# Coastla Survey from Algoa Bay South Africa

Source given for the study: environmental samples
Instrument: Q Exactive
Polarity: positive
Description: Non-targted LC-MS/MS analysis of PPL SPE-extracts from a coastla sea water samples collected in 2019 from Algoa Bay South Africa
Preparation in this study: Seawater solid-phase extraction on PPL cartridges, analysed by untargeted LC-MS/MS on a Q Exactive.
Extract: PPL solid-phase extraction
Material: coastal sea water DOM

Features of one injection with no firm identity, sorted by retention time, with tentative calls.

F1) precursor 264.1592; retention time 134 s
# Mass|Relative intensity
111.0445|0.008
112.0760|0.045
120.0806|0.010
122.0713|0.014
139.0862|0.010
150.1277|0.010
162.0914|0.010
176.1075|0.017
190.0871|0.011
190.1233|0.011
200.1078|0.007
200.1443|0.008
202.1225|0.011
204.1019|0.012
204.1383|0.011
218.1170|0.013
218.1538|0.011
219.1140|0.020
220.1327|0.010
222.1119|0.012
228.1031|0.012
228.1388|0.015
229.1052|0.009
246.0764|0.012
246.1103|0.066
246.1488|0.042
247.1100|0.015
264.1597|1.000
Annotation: Ion formula C15H22NO3+; adduct and structure open.
Peak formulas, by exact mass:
264.1597 = C15H22NO3+ precursor
246.1488 = C15H20NO2+ loss of H2O
228.1388 = C15H18NO+ loss of 2 H2O
218.1538 = C14H20NO+ loss of CH2O2
204.1383 = C13H18NO+ loss of C2H4O2
204.1019 = C12H14NO2+ loss of C3H8O
202.1225 = C13H16NO+ loss of C2H6O2
200.1443 = C14H18N+ loss of CH2O2 + H2O
200.1078 = C13H14NO+ loss of C2H8O2
190.1233 = C12H16NO+ loss of C3H6O2
190.0871 = C11H12NO2+ loss of C4H10O
176.1075 = C11H14NO+ loss of C4H8O2
162.0914 = C10H12NO+ loss of C5H10O2
150.1277 = C10H16N+ loss of C5H6O3
120.0806 = C8H10N+ loss of C7H12O3
112.0760 = C6H10NO+ loss of C9H12O2
111.0445 = C6H7O2+ loss of C9H15NO

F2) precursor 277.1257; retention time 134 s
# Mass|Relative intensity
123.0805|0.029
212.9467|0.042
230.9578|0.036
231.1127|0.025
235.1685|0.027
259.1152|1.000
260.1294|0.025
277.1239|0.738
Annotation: Neutral losses: H2O to 259.1152. Candidate ion formulas, none certain: C16H21O2S+ (score 0.51, explains 47%); C10H22NaO7+ (score 0.10, explains 47%). Top candidate: [M+H]+ of C16H20O2S.

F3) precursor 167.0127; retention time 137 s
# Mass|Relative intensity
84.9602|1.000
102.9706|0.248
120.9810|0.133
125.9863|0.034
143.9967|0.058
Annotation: Reads as inorganic or metal-containing ion.
